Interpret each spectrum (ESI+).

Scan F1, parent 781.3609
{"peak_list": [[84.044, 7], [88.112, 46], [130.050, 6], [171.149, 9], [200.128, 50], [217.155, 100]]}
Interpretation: Low-mass fragments fit 130.050 C5H8NO3+, 88.112 C5H14N+, 84.044 C4H6NO+. No formula scored well. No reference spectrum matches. It comes off at 1.5 min.

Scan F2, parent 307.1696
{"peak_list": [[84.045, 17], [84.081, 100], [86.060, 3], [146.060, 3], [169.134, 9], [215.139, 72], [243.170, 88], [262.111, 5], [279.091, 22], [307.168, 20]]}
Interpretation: Low-mass fragments fit 169.134 C9H17N2O+, 84.081 C5H10N+, 84.045 C4H6NO+. Commonly read as 84.081 (lysine or pipecolate immonium), 84.045 (glutamate or glutamine fragment), though other structures fit. Formula candidates: C13H27N2O4S+ (77% of fragment height). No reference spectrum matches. It comes off at 1.1 min.

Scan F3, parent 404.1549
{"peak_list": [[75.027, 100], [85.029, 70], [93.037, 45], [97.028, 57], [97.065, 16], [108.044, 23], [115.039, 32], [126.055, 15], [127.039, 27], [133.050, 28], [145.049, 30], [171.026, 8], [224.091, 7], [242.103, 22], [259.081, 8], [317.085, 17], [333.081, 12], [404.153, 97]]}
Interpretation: Precursor loses C6H10O5 to 242.103. Low-mass fragments fit 127.039 C6H7O3+, 126.055 C6H8NO2+, 115.039 C5H7O3+, 108.044 C6H6NO+, 97.065 C6H9O+, 97.028 C5H5O2+, 85.029 C4H5O2+. No formula scored well. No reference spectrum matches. It comes off at 0.6 min.

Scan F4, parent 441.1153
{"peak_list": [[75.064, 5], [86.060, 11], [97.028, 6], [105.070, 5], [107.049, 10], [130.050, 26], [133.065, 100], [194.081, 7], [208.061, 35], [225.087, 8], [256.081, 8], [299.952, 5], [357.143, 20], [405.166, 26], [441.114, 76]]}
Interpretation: Formula candidates: C19H25N2O6S2+ (83% of fragment height); C18H21N2O11+ (74% of fragment height). If right, neutral C19H24N2O6S2, [M+H]+. Under C19H25N2O6S2+: peaks explained: 357.143 C19H21N2O5+, 225.087 C10H13N2O4+, 208.061 C10H10NO4+, 194.081 C10H12NO3+, 133.065 C9H9O+, 130.050 C5H8NO3+, 107.049 C7H7O+, 105.070 C8H9+, 97.028 C5H5O2+, 86.060 C4H8NO+. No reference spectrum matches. It comes off at 1.5 min.

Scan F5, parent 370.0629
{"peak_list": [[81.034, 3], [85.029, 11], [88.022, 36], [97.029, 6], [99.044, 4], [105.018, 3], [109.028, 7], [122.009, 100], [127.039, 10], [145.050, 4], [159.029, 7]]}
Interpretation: Ion C12H20NO8S2+, likely [M+H]+ of C12H19NO8S2; structure open. Estimated probability 0.90. It comes off at 1.7 min.
Chance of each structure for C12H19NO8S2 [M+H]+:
CN(C)C(=S)SC1OC(COC(=O)CC(=O)O)C(O)C(O)C1O (in silico), p=17%
something else, p=83%
Assigned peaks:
127.039 = C6H7O3+
109.028 = C6H5O2+
97.029 = C5H5O2+
88.022 = C3H6NS+
85.029 = C4H5O2+

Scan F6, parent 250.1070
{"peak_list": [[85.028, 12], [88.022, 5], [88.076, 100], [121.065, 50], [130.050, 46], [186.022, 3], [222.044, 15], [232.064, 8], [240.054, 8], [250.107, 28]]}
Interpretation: Best ion formula, uncertain: C13H16NO4+. This ion alone may not settle the call. Estimated probability 0.72. It comes off at 0.7 min.
Assigned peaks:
250.107 = C13H16NO4+ precursor
130.050 = C5H8NO3+
121.065 = C8H9O+
88.076 = C4H10NO+
85.028 = C4H5O2+

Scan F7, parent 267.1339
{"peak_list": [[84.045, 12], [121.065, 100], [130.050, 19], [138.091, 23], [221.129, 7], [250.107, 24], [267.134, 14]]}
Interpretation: Likely gamma-glutamyltyramine, NC(CCC(=O)NCCc1ccc(O)cc1)C(=O)O (C13H18N2O4, [M+H]+). Class: Carboxylic acids and derivatives. Estimated probability 0.72. It comes off at 0.8 min.
Chance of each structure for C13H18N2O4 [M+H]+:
gamma-glutamyltyramine, NC(CCC(=O)NCCc1ccc(O)cc1)C(=O)O, p=72%
NC(=O)CCC(NCCc1ccc(O)cc1)C(=O)O, p=3%
something else, p=25%
Assigned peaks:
267.134 = C13H19N2O4+ precursor
250.107 = C13H16NO4+
221.129 = C12H17N2O2+
138.091 = C8H12NO+ from *NCCc1ccc(O)cc1
130.050 = C5H8NO3+ from *C(=O)CCC(N)C(=O)O
121.065 = C8H9O+ from *CCc1ccc(O)cc1
84.045 = C4H6NO+

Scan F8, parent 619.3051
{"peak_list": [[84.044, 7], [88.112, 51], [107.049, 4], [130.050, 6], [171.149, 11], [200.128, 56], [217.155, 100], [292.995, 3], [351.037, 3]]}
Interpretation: Low-mass fragments fit 130.050 C5H8NO3+, 88.112 C5H14N+, 84.044 C4H6NO+. No formula scored well. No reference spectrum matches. It comes off at 1.6 min.

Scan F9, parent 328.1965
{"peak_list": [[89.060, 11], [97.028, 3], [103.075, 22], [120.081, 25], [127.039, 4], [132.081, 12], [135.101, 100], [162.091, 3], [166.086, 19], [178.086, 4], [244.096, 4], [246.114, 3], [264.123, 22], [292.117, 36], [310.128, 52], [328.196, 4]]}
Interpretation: Low-mass fragments fit 135.101 C6H15O3+, 120.081 C8H10N+, 103.075 C5H11O2+, 89.060 C4H9O2+. Commonly read as 120.081 (phenylalanine immonium), though other structures fit. No formula scored well. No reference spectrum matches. It comes off at 0.8 min.

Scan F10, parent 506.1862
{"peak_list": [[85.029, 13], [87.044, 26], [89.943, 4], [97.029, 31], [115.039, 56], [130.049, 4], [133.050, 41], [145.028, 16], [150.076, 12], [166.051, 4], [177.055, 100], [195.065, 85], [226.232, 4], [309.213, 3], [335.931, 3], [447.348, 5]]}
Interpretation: [M+NH4]+ of C21H28O13; probably COc1cc(C=CC(=O)O)ccc1OC1OC(CO)C(O)C(O)C1OC1OCC(O)(CO)C1O or a near isomer. Estimated probability 0.89. It comes off at 1.7 min.
Chance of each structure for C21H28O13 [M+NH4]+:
COc1cc(C=CC(=O)O)ccc1OC1OC(CO)C(O)C(O)C1OC1OCC(O)(CO)C1O, p=24%
something else, p=76%
Assigned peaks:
195.065 = C10H11O4+
177.055 = C10H9O3+
150.076 = C5H12NO4+
145.028 = C9H5O2+
133.050 = C5H9O4+
115.039 = C5H7O3+
97.029 = C5H5O2+
87.044 = C4H7O2+
85.029 = C4H5O2+

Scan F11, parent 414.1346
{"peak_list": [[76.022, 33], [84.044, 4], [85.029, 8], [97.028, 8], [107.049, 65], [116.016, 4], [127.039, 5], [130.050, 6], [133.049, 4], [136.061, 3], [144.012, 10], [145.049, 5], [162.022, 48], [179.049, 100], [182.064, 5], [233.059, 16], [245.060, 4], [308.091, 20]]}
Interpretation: Tentatively S-(4-Hydroxybenzyl)glutathione, NC(CCC(=O)NC(CSCc1ccc(O)cc1)C(=O)NCC(=O)O)C(=O)O or a related isomer (C17H23N3O7S, [M+H]+). Class: Carboxylic acids and derivatives. Estimated probability 0.65. It comes off at 1.6 min.
Chance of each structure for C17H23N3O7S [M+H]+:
S-(4-Hydroxybenzyl)glutathione, NC(CCC(=O)NC(CSCc1ccc(O)cc1)C(=O)NCC(=O)O)C(=O)O, p=17%
NC(CCC(=O)NC(CSCc1ccccc1O)C(=O)NCC(=O)O)C(=O)O, p=3%
something else, p=80%
Assigned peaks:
308.091 = C10H18N3O6S+
245.060 = C9H13N2O4S+
182.064 = C9H12NOS+
162.022 = C5H8NO3S+
145.049 = C6H9O4+
144.012 = C5H6NO2S+
130.050 = C5H8NO3+
127.039 = C6H7O3+
107.049 = C7H7O+
97.028 = C5H5O2+
85.029 = C4H5O2+
76.022 = C2H6NS+

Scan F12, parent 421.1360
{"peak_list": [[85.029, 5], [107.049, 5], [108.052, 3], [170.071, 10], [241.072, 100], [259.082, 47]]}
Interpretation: Precursor loses C6H10O5 to 259.082, C6H12O6 to 241.072. Formula candidates: C18H21N4O8+ (100% of fragment height). If right, neutral C18H20N4O8, [M+H]+. Under C18H21N4O8+: main product ions: 241.072 C12H9N4O2+, 170.071 C10H8N3+, 107.049 C7H7O+, 85.029 C4H5O2+. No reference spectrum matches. It comes off at 1.8 min.

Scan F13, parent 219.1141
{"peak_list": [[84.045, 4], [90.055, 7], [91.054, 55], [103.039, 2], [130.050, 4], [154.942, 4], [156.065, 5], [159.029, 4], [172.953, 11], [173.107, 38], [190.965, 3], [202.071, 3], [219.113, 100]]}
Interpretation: Best ion formula, uncertain: C12H15N2O2+. This scan alone may not settle the call. Estimated probability 0.63. It comes off at 0.7 min.
Assigned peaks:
219.113 = C12H15N2O2+ precursor
173.107 = C11H13N2+
91.054 = C7H7+
90.055 = C3H8NO2+
84.045 = C4H6NO+

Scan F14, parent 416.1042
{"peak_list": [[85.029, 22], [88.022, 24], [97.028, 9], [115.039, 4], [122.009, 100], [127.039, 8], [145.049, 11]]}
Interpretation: Ion C14H26NO9S2+, likely [M+H]+ of C14H25NO9S2; structure open. Class: Organooxygen compounds. Estimated probability 0.72. It comes off at 0.9 min.
Assigned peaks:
145.049 = C6H9O4+
127.039 = C6H7O3+
97.028 = C5H5O2+
88.022 = C3H6NS+
85.029 = C4H5O2+

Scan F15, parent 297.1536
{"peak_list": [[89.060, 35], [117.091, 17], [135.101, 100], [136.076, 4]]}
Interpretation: Best ion formula, uncertain: C12H25O8+. Estimated probability 0.63. It comes off at 0.6 min.
Assigned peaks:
135.101 = C6H15O3+
117.091 = C6H13O2+
89.060 = C4H9O2+

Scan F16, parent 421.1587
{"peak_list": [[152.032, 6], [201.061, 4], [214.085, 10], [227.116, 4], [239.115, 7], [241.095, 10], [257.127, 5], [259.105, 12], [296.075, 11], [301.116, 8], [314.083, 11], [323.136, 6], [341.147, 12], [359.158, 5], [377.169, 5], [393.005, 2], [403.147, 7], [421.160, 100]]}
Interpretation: Precursor loses H2O to 403.147, CO2 to 377.169, C6H10O5 to 259.105, C6H12O6 to 241.095. Formula candidates: C18H26N2NaO8+ (93% of fragment height). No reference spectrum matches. It comes off at 1.2 min.

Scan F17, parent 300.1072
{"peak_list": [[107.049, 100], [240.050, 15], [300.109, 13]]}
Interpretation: Ion C13H18NO7+, likely [M+H]+ of C13H17NO7; structure open. Estimated probability 0.79. It comes off at 0.9 min.
Chance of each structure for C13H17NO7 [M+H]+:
NCc1ccc(OC2OC(C(=O)O)C(O)C(O)C2O)cc1 (in silico), p=10%
something else, p=90%
Assigned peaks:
300.109 = C13H18NO7+ precursor
240.050 = C10H10NO6+
107.049 = C7H7O+

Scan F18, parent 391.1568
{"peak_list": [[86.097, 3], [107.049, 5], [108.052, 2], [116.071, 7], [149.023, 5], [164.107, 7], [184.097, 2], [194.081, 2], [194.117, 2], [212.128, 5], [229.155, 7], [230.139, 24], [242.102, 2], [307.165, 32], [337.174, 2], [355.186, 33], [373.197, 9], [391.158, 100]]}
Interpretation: Composition C15H28NaO10+; not identified further. This ion alone may not settle the call. It comes off at 1.5 min.

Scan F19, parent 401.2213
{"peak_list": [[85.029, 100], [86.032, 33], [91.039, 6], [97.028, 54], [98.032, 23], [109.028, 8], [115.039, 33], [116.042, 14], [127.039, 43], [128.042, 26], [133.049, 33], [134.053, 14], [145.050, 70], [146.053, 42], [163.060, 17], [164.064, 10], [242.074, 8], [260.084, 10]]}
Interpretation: Ion C16H34NO10+, likely [M+NH4]+ of C16H30O10; structure open. What was isolated is the M+1 isotope of that ion. Estimated probability 0.88. It comes off at 2.0 min.

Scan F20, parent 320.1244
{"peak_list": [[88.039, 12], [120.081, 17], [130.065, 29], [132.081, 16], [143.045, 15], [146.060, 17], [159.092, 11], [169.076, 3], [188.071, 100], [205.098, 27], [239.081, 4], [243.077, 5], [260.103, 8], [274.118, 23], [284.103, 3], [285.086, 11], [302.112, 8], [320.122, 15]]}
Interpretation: Tentatively aspartyltryptophan, NC(CC(=O)O)C(=O)NC(Cc1c[nH]c2ccccc12)C(=O)O or a related isomer (C15H17N3O5, [M+H]+). Class: Carboxylic acids and derivatives. Estimated probability 0.55. It comes off at 1.8 min.
Chance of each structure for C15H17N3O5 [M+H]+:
aspartyltryptophan, NC(CC(=O)O)C(=O)NC(Cc1c[nH]c2ccccc12)C(=O)O, p=55%
NC(CC(=O)NC(Cc1c[nH]c2ccccc12)C(=O)O)C(=O)O, p=4%
something else, p=41%
Assigned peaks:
320.122 = C15H18N3O5+ precursor
285.086 = C15H13N2O4+
274.118 = C14H16N3O3+
260.103 = C13H14N3O3+
243.077 = C13H11N2O3+
239.081 = C14H11N2O2+
205.098 = C11H13N2O2+
188.071 = C11H10NO2+
159.092 = C10H11N2+
146.060 = C9H8NO+
143.045 = C5H7N2O3+
132.081 = C9H10N+
130.065 = C9H8N+
120.081 = C8H10N+
88.039 = C3H6NO2+

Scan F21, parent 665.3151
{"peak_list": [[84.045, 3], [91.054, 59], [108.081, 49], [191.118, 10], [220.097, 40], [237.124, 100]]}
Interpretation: Low-mass fragments fit 108.081 C7H10N+, 91.054 C7H7+. Commonly read as 91.054 (benzyl or tropylium), though other structures fit. Formula candidates: C29H49N2O15+ (87% of fragment height). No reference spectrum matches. It comes off at 1.2 min.

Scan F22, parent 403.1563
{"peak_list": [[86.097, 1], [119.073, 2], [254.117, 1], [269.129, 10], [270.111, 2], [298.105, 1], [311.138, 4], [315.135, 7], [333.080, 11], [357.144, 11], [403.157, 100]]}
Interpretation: Composition C16H28NaO10+; not identified further. This ion alone may not settle the call. It comes off at 1.8 min.

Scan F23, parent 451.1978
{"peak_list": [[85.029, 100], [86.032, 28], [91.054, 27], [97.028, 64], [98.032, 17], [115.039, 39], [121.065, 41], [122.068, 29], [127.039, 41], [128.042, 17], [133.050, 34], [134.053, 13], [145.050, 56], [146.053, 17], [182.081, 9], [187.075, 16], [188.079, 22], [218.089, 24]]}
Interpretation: Low-mass fragments fit 127.039 C6H7O3+, 121.065 C8H9O+, 115.039 C5H7O3+, 97.028 C5H5O2+, 91.054 C7H7+, 85.029 C4H5O2+. Commonly read as 91.054 (benzyl or tropylium), though other structures fit. No formula scored well. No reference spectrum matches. It comes off at 1.6 min.

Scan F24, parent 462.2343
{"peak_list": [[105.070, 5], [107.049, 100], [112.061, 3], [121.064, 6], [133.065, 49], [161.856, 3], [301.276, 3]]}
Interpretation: Best ion formula, uncertain: C21H36NO10+. This scan alone may not settle the call. Estimated probability 0.75. It comes off at 1.9 min.
Assigned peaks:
133.065 = C9H9O+
121.064 = C8H9O+
107.049 = C7H7O+
105.070 = C8H9+

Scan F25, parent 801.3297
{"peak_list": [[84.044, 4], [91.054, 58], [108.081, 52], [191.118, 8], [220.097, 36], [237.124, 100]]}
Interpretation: Low-mass fragments fit 108.081 C7H10N+, 91.054 C7H7+. Commonly read as 91.054 (benzyl or tropylium), though other structures fit. No formula scored well. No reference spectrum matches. It comes off at 1.4 min.

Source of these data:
Species: Cucumis melo and Bacillus subtilis
MS platform: Q Exactive
Preparation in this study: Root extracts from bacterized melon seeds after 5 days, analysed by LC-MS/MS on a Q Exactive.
Material: seed root
Strain: FZB42
Time: 5 days
Setting: root position: inicio
Study: Bacterized roots 3
